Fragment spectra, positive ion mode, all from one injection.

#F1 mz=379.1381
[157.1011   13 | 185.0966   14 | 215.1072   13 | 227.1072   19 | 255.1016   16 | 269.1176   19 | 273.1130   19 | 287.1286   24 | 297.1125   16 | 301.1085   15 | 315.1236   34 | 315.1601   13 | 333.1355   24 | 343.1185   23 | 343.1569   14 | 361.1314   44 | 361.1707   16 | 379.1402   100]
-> The ion is C19H23O8+. RT 4.2 min.
Assigned peaks: m/z 157.1011 C12H13+; m/z 185.0966 C13H13O+ (C6H10O7 lost); m/z 215.1072 C14H15O2+ (C5H8O6 lost); m/z 227.1072 C15H15O2+ (C4H8O6 lost); m/z 255.1016 C16H15O3+ (C3H8O5 lost); m/z 269.1176 C17H17O3+ (C2H6O5 lost); m/z 273.1130 C16H17O4+ (C3H6O4 lost); m/z 287.1286 C17H19O4+ (C2H4O4 lost); m/z 297.1125 C18H17O4+ (CH6O4 lost); m/z 315.1236 C18H19O5+ (CH2O2 + H2O lost); m/z 343.1185 C19H19O6+ (2 H2O lost); m/z 379.1402 precursor

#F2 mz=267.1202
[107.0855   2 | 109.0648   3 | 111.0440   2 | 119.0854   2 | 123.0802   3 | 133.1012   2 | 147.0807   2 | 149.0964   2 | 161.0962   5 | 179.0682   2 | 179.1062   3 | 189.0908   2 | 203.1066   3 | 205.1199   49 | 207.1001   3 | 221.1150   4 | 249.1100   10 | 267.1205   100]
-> Ion formula probably C12H20NaO5+. RT 4.3 min.
Assigned peaks: m/z 107.0855 C8H11+ (C4H9NaO5 lost); m/z 109.0648 C7H9O+ (C5H11NaO4 lost); m/z 111.0440 C6H7O2+ (C6H13NaO3 lost); m/z 119.0854 C9H11+ (C3H9NaO5 lost); m/z 147.0807 C10H11O+ (C2H9NaO4 lost); m/z 149.0964 C10H13O+ (C2H7NaO4 lost); m/z 161.0962 C11H13O+ (CH7NaO4 lost); m/z 179.0682 C8H12NaO3+ (C4H8O2 lost); m/z 179.1062 C11H15O2+ (CH5NaO3 lost); m/z 189.0908 C12H13O2+ (H7NaO3 lost); m/z 205.1199 C11H18NaO2+ (CH2O3 lost); m/z 207.1001 C10H16NaO3+ (C2H4O2 lost); m/z 221.1150 C11H18NaO3+ (CH2O2 lost); m/z 249.1100 C12H18NaO4+ (H2O lost); m/z 267.1205 precursor

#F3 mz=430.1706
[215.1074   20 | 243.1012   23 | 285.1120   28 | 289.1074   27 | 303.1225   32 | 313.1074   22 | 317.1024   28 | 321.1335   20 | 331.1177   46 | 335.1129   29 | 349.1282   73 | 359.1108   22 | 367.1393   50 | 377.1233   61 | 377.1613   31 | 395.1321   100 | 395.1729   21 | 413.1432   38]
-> Ion C19H28NO10+, likely [M+NH4]+ of C19H24O10; structure open. RT 4.3 min.
Assigned peaks: m/z 215.1074 C14H15O2+; m/z 285.1120 C17H17O4+ (C2H11NO6 lost); m/z 289.1074 C16H17O5+ (C3H11NO5 lost); m/z 303.1225 C17H19O5+ (C2H9NO5 lost); m/z 313.1074 C18H17O5+ (CH11NO5 lost); m/z 317.1024 C17H17O6+ (C2H11NO4 lost); m/z 321.1335 C17H21O6+ (C2H7NO4 lost); m/z 331.1177 C18H19O6+ (CH9NO4 lost); m/z 335.1129 C17H19O7+ (C2H9NO3 lost); m/z 349.1282 C18H21O7+ (CH7NO3 lost); m/z 367.1393 C18H23O8+ (CH5NO2 lost); m/z 377.1233 C19H21O8+ (2 H2O + NH3 lost); m/z 413.1432 C19H25O10+ (NH3 lost)

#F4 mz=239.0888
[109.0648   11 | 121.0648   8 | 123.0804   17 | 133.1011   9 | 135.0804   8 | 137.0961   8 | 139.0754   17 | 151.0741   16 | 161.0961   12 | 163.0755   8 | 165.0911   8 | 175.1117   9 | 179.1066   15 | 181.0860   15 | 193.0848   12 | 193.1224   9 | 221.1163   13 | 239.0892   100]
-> Ion C10H16NaO5+, likely [M+Na]+ of C10H16O5; structure open. RT 4.3 min.
Assigned peaks: m/z 109.0648 C7H9O+ (C3H7NaO4 lost); m/z 121.0648 C8H9O+ (C2H7NaO4 lost); m/z 135.0804 C9H11O+ (CH5NaO4 lost); m/z 139.0754 C8H11O2+ (C2H5NaO3 lost); m/z 163.0755 C10H11O2+ (H5NaO3 lost); m/z 165.0911 C10H13O2+ (H3NaO3 lost); m/z 181.0860 C10H13O3+ (H3NaO2 lost); m/z 239.0892 precursor

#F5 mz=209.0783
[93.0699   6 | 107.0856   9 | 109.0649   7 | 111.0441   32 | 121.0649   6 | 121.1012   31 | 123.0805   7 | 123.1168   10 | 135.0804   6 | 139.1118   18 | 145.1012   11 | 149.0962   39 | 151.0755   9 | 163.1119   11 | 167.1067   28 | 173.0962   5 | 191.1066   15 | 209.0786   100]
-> Ion formula probably C9H14NaO4+. RT 4.4 min.

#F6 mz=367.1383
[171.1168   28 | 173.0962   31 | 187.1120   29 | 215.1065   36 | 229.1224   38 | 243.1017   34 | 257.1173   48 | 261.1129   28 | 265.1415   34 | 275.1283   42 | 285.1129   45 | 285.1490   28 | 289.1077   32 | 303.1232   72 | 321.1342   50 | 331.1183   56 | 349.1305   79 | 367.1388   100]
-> Ion C18H23O8+, likely [M+H]+ of C18H22O8; structure open. RT 4.4 min.
Assigned peaks: m/z 171.1168 C13H15+ (C5H8O8 lost); m/z 173.0962 C12H13O+ (C6H10O7 lost); m/z 187.1120 C13H15O+ (C5H8O7 lost); m/z 215.1065 C14H15O2+ (C4H8O6 lost); m/z 229.1224 C15H17O2+ (C3H6O6 lost); m/z 243.1017 C15H15O3+ (C3H8O5 lost); m/z 257.1173 C16H17O3+ (C2H6O5 lost); m/z 261.1129 C15H17O4+ (C3H6O4 lost); m/z 275.1283 C16H19O4+ (C2H4O4 lost); m/z 285.1129 C17H17O4+ (CH6O4 lost); m/z 289.1077 C16H17O5+ (C2H6O3 lost); m/z 303.1232 C17H19O5+ (CH2O2 + H2O lost); m/z 331.1183 C18H19O6+ (2 H2O lost); m/z 367.1388 precursor

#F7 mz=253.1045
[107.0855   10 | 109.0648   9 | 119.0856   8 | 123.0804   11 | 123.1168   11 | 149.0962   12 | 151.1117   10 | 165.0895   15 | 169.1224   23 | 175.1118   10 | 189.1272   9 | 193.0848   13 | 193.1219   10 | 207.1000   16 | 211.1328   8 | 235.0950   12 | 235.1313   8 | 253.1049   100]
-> Ion formula probably C11H18NaO5+. RT 4.4 min.
Assigned peaks: m/z 107.0855 C8H11+ (C3H7NaO5 lost); m/z 109.0648 C7H9O+ (C4H9NaO4 lost); m/z 119.0856 C9H11+ (C2H7NaO5 lost); m/z 149.0962 C10H13O+ (CH5NaO4 lost); m/z 151.1117 C10H15O+ (CH3NaO4 lost); m/z 165.0895 C8H14NaO2+ (C3H4O3 lost); m/z 169.1224 C10H17O2+ (CHNaO3 lost); m/z 207.1000 C10H16NaO3+ (CH2O2 lost); m/z 235.0950 C11H16NaO4+ (H2O lost); m/z 253.1049 precursor

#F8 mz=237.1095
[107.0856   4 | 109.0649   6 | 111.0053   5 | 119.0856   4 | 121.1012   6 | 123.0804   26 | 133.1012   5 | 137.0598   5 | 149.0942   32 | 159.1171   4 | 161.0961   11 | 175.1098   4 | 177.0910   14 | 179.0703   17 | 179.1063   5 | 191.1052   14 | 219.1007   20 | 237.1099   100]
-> Ion formula probably C11H18NaO4+. RT 4.4 min.
Assigned peaks: m/z 107.0856 C8H11+ (C3H7NaO4 lost); m/z 109.0649 C7H9O+ (C4H9NaO3 lost); m/z 111.0053 C3H4NaO3+ (C8H14O lost); m/z 119.0856 C9H11+ (C2H7NaO4 lost); m/z 137.0598 C8H9O2+ (C3H9NaO2 lost); m/z 149.0942 C8H14NaO+ (C3H4O3 lost); m/z 161.0961 C11H13O+ (H5NaO3 lost); m/z 175.1098 C10H16NaO+ (CH2O3 lost); m/z 177.0910 C11H13O2+ (H5NaO2 lost); m/z 179.1063 C11H15O2+ (H3NaO2 lost); m/z 237.1099 precursor

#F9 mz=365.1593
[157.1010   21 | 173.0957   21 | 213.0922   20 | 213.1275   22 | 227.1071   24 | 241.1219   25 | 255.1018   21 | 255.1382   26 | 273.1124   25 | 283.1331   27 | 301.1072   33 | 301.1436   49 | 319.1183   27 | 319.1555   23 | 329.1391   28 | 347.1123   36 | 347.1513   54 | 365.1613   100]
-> Ion C19H25O7+, likely [M+H]+ of C19H24O7; structure open. RT 4.6 min.
Assigned peaks: m/z 157.1010 C12H13+; m/z 173.0957 C12H13O+ (C7H12O6 lost); m/z 213.1275 C15H17O+ (C4H8O6 lost); m/z 227.1071 C15H15O2+ (C4H10O5 lost); m/z 241.1219 C16H17O2+ (C3H8O5 lost); m/z 255.1018 C16H15O3+ (C3H10O4 lost); m/z 255.1382 C17H19O2+ (C2H6O5 lost); m/z 273.1124 C16H17O4+ (C3H8O3 lost); m/z 283.1331 C18H19O3+ (CH6O4 lost); m/z 301.1072 C17H17O5+ (C2H8O2 lost); m/z 301.1436 C18H21O4+ (CH2O2 + H2O lost); m/z 319.1183 C17H19O6+ (C2H6O lost); m/z 329.1391 C19H21O5+ (2 H2O lost); m/z 365.1613 precursor

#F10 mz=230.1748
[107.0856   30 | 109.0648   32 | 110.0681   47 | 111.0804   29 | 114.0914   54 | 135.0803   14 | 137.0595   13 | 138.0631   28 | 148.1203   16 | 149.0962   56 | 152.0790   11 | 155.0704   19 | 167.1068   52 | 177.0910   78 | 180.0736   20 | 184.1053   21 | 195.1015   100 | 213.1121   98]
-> The ion is C12H24NO3+. RT 4.6 min.

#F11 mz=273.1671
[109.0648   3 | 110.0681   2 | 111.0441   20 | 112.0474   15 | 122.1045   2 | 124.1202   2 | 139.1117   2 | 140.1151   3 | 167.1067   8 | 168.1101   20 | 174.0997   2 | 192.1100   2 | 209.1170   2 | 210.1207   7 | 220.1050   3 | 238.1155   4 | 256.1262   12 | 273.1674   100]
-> The ion is C12H26NaO5+. This ion alone may not settle the call. RT 4.7 min.

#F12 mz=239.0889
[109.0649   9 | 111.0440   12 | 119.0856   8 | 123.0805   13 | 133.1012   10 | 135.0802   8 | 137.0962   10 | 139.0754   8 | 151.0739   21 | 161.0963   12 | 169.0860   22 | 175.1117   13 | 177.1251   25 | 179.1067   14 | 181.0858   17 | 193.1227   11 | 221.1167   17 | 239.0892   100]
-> Ion C10H16NaO5+, likely [M+Na]+ of C10H16O5; structure open. A better scan would help confirm this. RT 4.8 min.
Assigned peaks: m/z 109.0649 C7H9O+ (C3H7NaO4 lost); m/z 111.0440 C6H7O2+ (C4H9NaO3 lost); m/z 119.0856 C9H11+ (CH5NaO5 lost); m/z 135.0802 C9H11O+ (CH5NaO4 lost); m/z 139.0754 C8H11O2+ (C2H5NaO3 lost); m/z 151.0739 C7H12NaO2+ (C3H4O3 lost); m/z 169.0860 C9H13O3+ (CH3NaO2 lost); m/z 181.0858 C10H13O3+ (H3NaO2 lost); m/z 239.0892 precursor

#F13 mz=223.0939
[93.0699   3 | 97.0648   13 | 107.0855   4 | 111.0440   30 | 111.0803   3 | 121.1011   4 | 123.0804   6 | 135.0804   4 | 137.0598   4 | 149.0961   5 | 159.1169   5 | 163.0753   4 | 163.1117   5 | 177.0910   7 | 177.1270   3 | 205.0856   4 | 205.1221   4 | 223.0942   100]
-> Ion C10H16NaO4+, likely [M+Na]+ of C10H16O4; structure open. RT 4.8 min.
Assigned peaks: m/z 93.0699 C7H9+ (C3H7NaO4 lost); m/z 97.0648 C6H9O+ (C4H7NaO3 lost); m/z 107.0855 C8H11+ (C2H5NaO4 lost); m/z 111.0440 C6H7O2+ (C4H9NaO2 lost); m/z 111.0803 C7H11O+ (C3H5NaO3 lost); m/z 135.0804 C9H11O+ (CH5NaO3 lost); m/z 137.0598 C8H9O2+ (C2H7NaO2 lost); m/z 149.0961 C10H13O+ (H3NaO3 lost); m/z 163.0753 C10H11O2+ (H5NaO2 lost); m/z 223.0942 precursor

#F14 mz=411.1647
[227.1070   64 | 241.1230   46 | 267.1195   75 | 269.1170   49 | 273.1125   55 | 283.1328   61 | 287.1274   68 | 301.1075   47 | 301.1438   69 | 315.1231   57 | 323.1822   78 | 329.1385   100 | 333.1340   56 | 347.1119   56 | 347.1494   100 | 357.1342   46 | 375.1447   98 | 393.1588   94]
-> Tentatively Bruceine D, CC1=CC(=O)C(O)C2(C)C1CC1OC(=O)C(O)C3(O)C4(C)OCC13C2C(O)C4O or a related isomer (C20H26O9, [M+H]+). RT 4.8 min.
Assigned peaks: m/z 227.1070 C15H15O2+ (C5H12O7 lost); m/z 241.1230 C16H17O2+ (C4H10O7 lost); m/z 269.1170 C17H17O3+ (C3H10O6 lost); m/z 273.1125 C16H17O4+ (C4H10O5 lost); m/z 283.1328 C18H19O3+ (C2H8O6 lost); m/z 287.1274 C17H19O4+ (C3H8O5 lost); m/z 301.1075 C17H17O5+ (C3H10O4 lost); m/z 301.1438 C18H21O4+ (C2H6O5 lost); m/z 315.1231 C18H19O5+ (C2H8O4 lost); m/z 329.1385 C19H21O5+ (CH6O4 lost); m/z 333.1340 C18H21O6+ (C2H6O3 lost); m/z 347.1119 C18H19O7+ (C2H8O2 lost); m/z 347.1494 C19H23O6+ (CH2O2 + H2O lost); m/z 357.1342 C20H21O6+ (3 H2O lost); m/z 375.1447 C20H23O7+ (2 H2O lost)

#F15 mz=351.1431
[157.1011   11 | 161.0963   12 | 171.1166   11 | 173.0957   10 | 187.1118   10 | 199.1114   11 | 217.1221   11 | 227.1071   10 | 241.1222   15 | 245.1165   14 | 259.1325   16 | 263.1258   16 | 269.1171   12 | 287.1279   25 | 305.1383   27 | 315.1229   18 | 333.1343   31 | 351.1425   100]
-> Ion C18H23O7+, likely [M+H]+ of C18H22O7; structure open. RT 4.8 min.
Assigned peaks: m/z 157.1011 C12H13+ (C6H10O7 lost); m/z 161.0963 C11H13O+ (C7H10O6 lost); m/z 171.1166 C13H15+ (C5H8O7 lost); m/z 173.0957 C12H13O+ (C6H10O6 lost); m/z 187.1118 C13H15O+ (C5H8O6 lost); m/z 199.1114 C14H15O+ (C4H8O6 lost); m/z 217.1221 C14H17O2+ (C4H6O5 lost); m/z 227.1071 C15H15O2+ (C3H8O5 lost); m/z 241.1222 C16H17O2+ (C2H6O5 lost); m/z 245.1165 C15H17O3+ (C3H6O4 lost); m/z 259.1325 C16H19O3+ (C2H4O4 lost); m/z 269.1171 C17H17O3+ (CH6O4 lost); m/z 287.1279 C17H19O4+ (CH2O2 + H2O lost); m/z 305.1383 C17H21O5+ (CH2O2 lost); m/z 315.1229 C18H19O5+ (2 H2O lost); m/z 351.1425 precursor

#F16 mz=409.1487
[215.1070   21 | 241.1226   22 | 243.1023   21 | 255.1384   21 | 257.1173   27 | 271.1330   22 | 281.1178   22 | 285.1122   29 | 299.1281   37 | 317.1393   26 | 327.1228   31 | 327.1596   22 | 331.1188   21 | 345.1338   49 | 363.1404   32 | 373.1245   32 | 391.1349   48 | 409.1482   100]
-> Tentatively Eurycomanone, C=C1C(O)C2(O)OCC34C(CC5C(C)=CC(=O)C(O)C5(C)C23)OC(=O)C(O)C14O or a related isomer (C20H24O9, [M+H]+). RT 4.9 min.
Ranked candidates for C20H24O9 [M+H]+: Eurycomanone, C=C1C(O)C2(O)OCC34C(CC5C(C)=CC(=O)C(O)C5(C)C23)OC(=O)C(O)C14O: 16%; CC1C(=O)OC2C(O)C34C5CC(C(C)(C)C)C36CC(=O)OC6OC4(C(=O)O5)C12O: 7%; CC1=CC(=O)C(O)C2(C)C1CC1OC(=O)C(O)C3(O)C(C)C4(O)C(=O)OCC13C42: 4%; something else: 73%
Assigned peaks: m/z 215.1070 C14H15O2+ (C6H10O7 lost); m/z 241.1226 C16H17O2+ (C4H8O7 lost); m/z 243.1023 C15H15O3+ (C5H10O6 lost); m/z 255.1384 C17H19O2+ (C3H6O7 lost); m/z 257.1173 C16H17O3+ (C4H8O6 lost); m/z 271.1330 C17H19O3+ (C3H6O6 lost); m/z 281.1178 C18H17O3+ (C2H8O6 lost); m/z 285.1122 C17H17O4+ (C3H8O5 lost); m/z 299.1281 C18H19O4+ (C2H6O5 lost); m/z 327.1228 C19H19O5+ (CH6O4 lost); m/z 345.1338 C19H21O6+ (CH2O2 + H2O lost); m/z 409.1482 precursor

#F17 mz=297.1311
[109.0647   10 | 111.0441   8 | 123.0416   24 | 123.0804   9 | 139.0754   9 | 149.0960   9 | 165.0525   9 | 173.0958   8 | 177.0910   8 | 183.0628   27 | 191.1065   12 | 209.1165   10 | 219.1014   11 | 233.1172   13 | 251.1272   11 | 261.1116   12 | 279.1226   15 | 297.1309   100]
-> Ion formula probably C13H22NaO6+. This ion alone may not settle the call. RT 4.9 min.
Assigned peaks: m/z 109.0647 C7H9O+ (C6H13NaO5 lost); m/z 111.0441 C6H7O2+ (C7H15NaO4 lost); m/z 123.0416 C5H8NaO2+ (C8H14O4 lost); m/z 139.0754 C8H11O2+ (C5H11NaO4 lost); m/z 149.0960 C10H13O+ (C3H9NaO5 lost); m/z 165.0525 C7H10NaO3+ (C6H12O3 lost); m/z 173.0958 C12H13O+ (CH9NaO5 lost); m/z 177.0910 C11H13O2+ (C2H9NaO4 lost); m/z 183.0628 C7H12NaO4+ (C6H10O2 lost); m/z 191.1065 C12H15O2+ (CH7NaO4 lost); m/z 209.1165 C12H17O3+ (CH5NaO3 lost); m/z 219.1014 C13H15O3+ (H7NaO3 lost); m/z 297.1309 precursor

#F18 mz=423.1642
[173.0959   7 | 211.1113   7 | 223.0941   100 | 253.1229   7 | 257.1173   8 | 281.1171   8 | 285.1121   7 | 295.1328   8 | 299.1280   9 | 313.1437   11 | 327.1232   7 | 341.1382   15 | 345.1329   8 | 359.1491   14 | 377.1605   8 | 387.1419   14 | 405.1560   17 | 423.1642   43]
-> Ion formula probably C21H27O9+. A better scan would help confirm this. RT 5.0 min.

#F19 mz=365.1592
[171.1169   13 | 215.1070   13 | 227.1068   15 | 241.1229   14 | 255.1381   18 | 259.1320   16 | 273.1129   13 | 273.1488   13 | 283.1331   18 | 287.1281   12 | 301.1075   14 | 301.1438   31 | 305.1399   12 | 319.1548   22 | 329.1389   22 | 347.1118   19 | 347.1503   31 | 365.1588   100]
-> Ion C19H25O7+, likely [M+H]+ of C19H24O7; structure open. RT 5.0 min.
Assigned peaks: m/z 171.1169 C13H15+ (C6H10O7 lost); m/z 215.1070 C14H15O2+ (C5H10O5 lost); m/z 227.1068 C15H15O2+ (C4H10O5 lost); m/z 241.1229 C16H17O2+ (C3H8O5 lost); m/z 255.1381 C17H19O2+ (C2H6O5 lost); m/z 259.1320 C16H19O3+ (C3H6O4 lost); m/z 273.1129 C16H17O4+ (C3H8O3 lost); m/z 273.1488 C17H21O3+ (C2H4O4 lost); m/z 283.1331 C18H19O3+ (CH6O4 lost); m/z 287.1281 C17H19O4+ (C2H6O3 lost); m/z 301.1075 C17H17O5+ (C2H8O2 lost); m/z 301.1438 C18H21O4+ (CH2O2 + H2O lost); m/z 319.1548 C18H23O5+ (CH2O2 lost); m/z 329.1389 C19H21O5+ (2 H2O lost); m/z 365.1588 precursor

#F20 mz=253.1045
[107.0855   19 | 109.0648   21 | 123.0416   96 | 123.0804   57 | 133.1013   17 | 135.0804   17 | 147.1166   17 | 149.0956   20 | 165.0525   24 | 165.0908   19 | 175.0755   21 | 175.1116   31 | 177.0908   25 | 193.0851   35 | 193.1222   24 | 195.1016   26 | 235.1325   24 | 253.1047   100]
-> Ion C11H18NaO5+, likely [M+Na]+ of C11H18O5; structure open. RT 5.0 min.
Assigned peaks: m/z 107.0855 C8H11+ (C3H7NaO5 lost); m/z 109.0648 C7H9O+ (C4H9NaO4 lost); m/z 123.0416 C5H8NaO2+ (C6H10O3 lost); m/z 135.0804 C9H11O+ (C2H7NaO4 lost); m/z 149.0956 C10H13O+ (CH5NaO4 lost); m/z 165.0525 C7H10NaO3+ (C4H8O2 lost); m/z 165.0908 C10H13O2+ (CH5NaO3 lost); m/z 175.0755 C11H11O2+ (H7NaO3 lost); m/z 177.0908 C11H13O2+ (H5NaO3 lost); m/z 193.0851 C11H13O3+ (H5NaO2 lost); m/z 195.1016 C11H15O3+ (H3NaO2 lost); m/z 253.1047 precursor

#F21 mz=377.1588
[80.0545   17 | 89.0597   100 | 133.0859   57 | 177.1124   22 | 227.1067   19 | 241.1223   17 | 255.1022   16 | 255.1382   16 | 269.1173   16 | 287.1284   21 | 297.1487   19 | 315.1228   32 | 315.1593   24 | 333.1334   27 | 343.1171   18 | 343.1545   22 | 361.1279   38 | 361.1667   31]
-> Ion C20H25O7+, likely [M+H]+ of C20H24O7; structure open. RT 5.0 min.
Assigned peaks: m/z 89.0597 C4H9O2+; m/z 177.1124 C8H17O4+; m/z 227.1067 C15H15O2+ (C5H10O5 lost); m/z 241.1223 C16H17O2+ (C4H8O5 lost); m/z 255.1022 C16H15O3+ (C4H10O4 lost); m/z 255.1382 C17H19O2+ (C3H6O5 lost); m/z 269.1173 C17H17O3+ (C3H8O4 lost); m/z 287.1284 C17H19O4+ (C3H6O3 lost); m/z 297.1487 C19H21O3+ (CH4O4 lost); m/z 315.1228 C18H19O5+ (C2H6O2 lost); m/z 315.1593 C19H23O4+ (CH2O3 lost); m/z 333.1334 C18H21O6+ (C2H4O lost); m/z 343.1171 C19H19O6+ (CH6O lost); m/z 361.1279 C19H21O7+ (CH4 lost)

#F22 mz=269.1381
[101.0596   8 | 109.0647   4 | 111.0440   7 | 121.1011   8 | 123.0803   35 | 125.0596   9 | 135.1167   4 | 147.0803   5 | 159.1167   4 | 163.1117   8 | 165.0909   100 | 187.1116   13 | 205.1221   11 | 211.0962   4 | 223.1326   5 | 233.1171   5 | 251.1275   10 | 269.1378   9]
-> The ion is C14H21O5+. A better scan would help confirm this. RT 5.0 min.
Assigned peaks: m/z 101.0596 C5H9O2+ (C9H12O3 lost); m/z 109.0647 C7H9O+ (C7H12O4 lost); m/z 111.0440 C6H7O2+ (C8H14O3 lost); m/z 125.0596 C7H9O2+ (C7H12O3 lost); m/z 135.1167 C10H15+ (C4H6O5 lost); m/z 147.0803 C10H11O+ (C4H10O4 lost); m/z 163.1117 C11H15O+ (C3H6O4 lost); m/z 165.0909 C10H13O2+ (C4H8O3 lost); m/z 187.1116 C13H15O+ (CH6O4 lost); m/z 205.1221 C13H17O2+ (CH2O2 + H2O lost); m/z 223.1326 C13H19O3+ (CH2O2 lost); m/z 233.1171 C14H17O3+ (2 H2O lost); m/z 251.1275 C14H19O4+ (H2O lost); m/z 269.1378 precursor

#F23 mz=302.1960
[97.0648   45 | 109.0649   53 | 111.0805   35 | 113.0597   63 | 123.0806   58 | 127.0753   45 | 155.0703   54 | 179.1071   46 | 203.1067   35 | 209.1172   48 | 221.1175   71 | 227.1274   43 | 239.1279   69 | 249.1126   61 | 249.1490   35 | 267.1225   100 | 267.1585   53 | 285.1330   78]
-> Ion C15H28NO5+, likely [M+NH4]+ of C15H24O5; structure open. RT 5.1 min.
Assigned peaks: m/z 97.0648 C6H9O+; m/z 109.0649 C7H9O+ (C8H19NO4 lost); m/z 111.0805 C7H11O+ (C8H17NO4 lost); m/z 113.0597 C6H9O2+ (C9H19NO3 lost); m/z 127.0753 C7H11O2+ (C8H17NO3 lost); m/z 155.0703 C8H11O3+ (C7H17NO2 lost); m/z 203.1067 C13H15O2+ (C2H13NO3 lost); m/z 209.1172 C12H17O3+ (C3H11NO2 lost); m/z 221.1175 C13H17O3+ (C2H11NO2 lost); m/z 227.1274 C12H19O4+ (C3H9NO lost); m/z 239.1279 C13H19O4+ (C2H9NO lost); m/z 249.1490 C15H21O3+ (2 H2O + NH3 lost); m/z 267.1585 C15H23O4+ (H2O + NH3 lost)

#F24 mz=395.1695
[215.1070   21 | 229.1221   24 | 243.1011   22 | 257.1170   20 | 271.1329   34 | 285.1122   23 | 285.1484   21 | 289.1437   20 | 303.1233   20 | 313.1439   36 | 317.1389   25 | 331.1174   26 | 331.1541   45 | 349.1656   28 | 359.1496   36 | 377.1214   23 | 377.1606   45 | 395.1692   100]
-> Ion C20H27O8+, likely [M+H]+ of C20H26O8; structure open. RT 5.1 min.
Assigned peaks: m/z 215.1070 C14H15O2+ (C6H12O6 lost); m/z 229.1221 C15H17O2+ (C5H10O6 lost); m/z 243.1011 C15H15O3+ (C5H12O5 lost); m/z 257.1170 C16H17O3+ (C4H10O5 lost); m/z 271.1329 C17H19O3+ (C3H8O5 lost); m/z 285.1122 C17H17O4+ (C3H10O4 lost); m/z 285.1484 C18H21O3+ (C2H6O5 lost); m/z 289.1437 C17H21O4+ (C3H6O4 lost); m/z 303.1233 C17H19O5+ (C3H8O3 lost); m/z 313.1439 C19H21O4+ (CH6O4 lost); m/z 317.1389 C18H21O5+ (C2H6O3 lost); m/z 331.1174 C18H19O6+ (C2H8O2 lost); m/z 331.1541 C19H23O5+ (CH2O2 + H2O lost); m/z 349.1656 C19H25O6+ (CH2O2 lost); m/z 359.1496 C20H23O6+ (2 H2O lost); m/z 395.1692 precursor

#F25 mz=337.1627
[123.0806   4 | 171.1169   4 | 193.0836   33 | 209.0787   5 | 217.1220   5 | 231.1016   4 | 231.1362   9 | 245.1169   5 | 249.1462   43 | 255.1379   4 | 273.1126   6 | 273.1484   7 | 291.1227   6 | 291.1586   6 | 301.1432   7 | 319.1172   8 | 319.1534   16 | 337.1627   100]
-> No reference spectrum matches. No formula scored well. Mass differences fit H2O to 319.1534. Small ions: 171.1169 C13H15+. RT 5.1 min.

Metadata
Source given for the study: environmental samples
Mass spectrometer: Q Exactive
Extract: solid phase extraction (PPL), methanol
Method: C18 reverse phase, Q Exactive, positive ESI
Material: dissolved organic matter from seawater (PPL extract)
Data set: Lab ETNP 2017 and 2018
Tags: DOM, marine metabolomes
